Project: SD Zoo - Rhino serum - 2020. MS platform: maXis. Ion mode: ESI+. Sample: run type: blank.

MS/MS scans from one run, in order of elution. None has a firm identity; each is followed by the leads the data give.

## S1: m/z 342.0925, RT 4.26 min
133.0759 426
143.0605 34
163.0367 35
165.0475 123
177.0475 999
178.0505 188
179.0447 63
Ion C17H17N4S2+, likely [M+H]+ of C17H16N4S2; structure open. The selected precursor is its M+1 isotope peak. Confidence 0.80.

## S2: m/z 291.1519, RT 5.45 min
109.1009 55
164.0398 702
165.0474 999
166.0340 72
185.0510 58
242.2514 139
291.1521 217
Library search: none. Candidate ion formulas, none certain: C16H23N2OS+ (70% of fragment height). Fragments with one fitting formula: 109.1009 C8H13+.

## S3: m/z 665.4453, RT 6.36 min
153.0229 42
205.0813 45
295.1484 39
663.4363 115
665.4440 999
Best ion formula, uncertain: C39H58FN4O4+. This scan alone may not settle the call.

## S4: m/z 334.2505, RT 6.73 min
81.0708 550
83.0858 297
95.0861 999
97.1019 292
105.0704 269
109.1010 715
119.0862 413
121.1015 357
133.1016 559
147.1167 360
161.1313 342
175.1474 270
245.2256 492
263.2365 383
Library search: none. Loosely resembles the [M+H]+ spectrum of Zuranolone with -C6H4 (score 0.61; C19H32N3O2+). Candidate ion formulas, none certain: C19H32N3O2+ (95% of fragment height). Fragments with one fitting formula: 147.1167 C11H15+, 133.1016 C10H13+, 121.1015 C9H13+, 119.0862 C9H11+, 109.1010 C8H13+, 105.0704 C8H9+, 97.1019 C7H13+, 95.0861 C7H11+, 83.0858 C6H11+, 81.0708 C6H9+.

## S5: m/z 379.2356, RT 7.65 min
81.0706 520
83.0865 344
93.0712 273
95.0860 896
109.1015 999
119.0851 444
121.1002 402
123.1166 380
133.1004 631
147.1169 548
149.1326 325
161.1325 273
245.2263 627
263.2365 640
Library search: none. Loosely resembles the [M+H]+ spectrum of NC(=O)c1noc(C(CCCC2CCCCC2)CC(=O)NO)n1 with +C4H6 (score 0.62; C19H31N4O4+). No formula scored well. Fragments with one fitting formula: 161.1325 C12H17+, 149.1326 C11H17+, 147.1169 C11H15+, 123.1166 C9H15+, 119.0851 C9H11+, 109.1015 C8H13+, 95.0860 C7H11+, 83.0865 C6H11+, 81.0706 C6H9+.

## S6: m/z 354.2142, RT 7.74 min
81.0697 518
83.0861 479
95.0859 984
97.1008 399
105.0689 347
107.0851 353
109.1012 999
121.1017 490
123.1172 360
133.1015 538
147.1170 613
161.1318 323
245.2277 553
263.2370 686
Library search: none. No formula scored well. Fragments with one fitting formula: 147.1170 C11H15+, 133.1015 C10H13+, 123.1172 C9H15+, 121.1017 C9H13+, 109.1012 C8H13+, 107.0851 C8H11+, 97.1008 C7H13+, 95.0859 C7H11+, 83.0861 C6H11+, 81.0697 C6H9+.

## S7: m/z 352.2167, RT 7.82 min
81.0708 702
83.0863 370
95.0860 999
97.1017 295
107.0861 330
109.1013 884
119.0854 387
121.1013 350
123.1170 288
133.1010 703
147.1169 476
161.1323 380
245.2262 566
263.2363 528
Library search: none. No formula scored well. Fragments with one fitting formula: 161.1323 C12H17+, 147.1169 C11H15+, 133.1010 C10H13+, 123.1170 C9H15+, 121.1013 C9H13+, 119.0854 C9H11+, 109.1013 C8H13+, 107.0861 C8H11+, 97.1017 C7H13+, 95.0860 C7H11+, 83.0863 C6H11+, 81.0708 C6H9+.

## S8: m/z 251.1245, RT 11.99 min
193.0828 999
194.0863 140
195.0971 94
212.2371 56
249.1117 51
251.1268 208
Ion C12H20NaO4+, likely [M+Na]+ of C12H20O4; structure open. Confidence 0.73.
Assigned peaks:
251.1268 = C12H20NaO4+ precursor
193.0828 = C9H14NaO3+
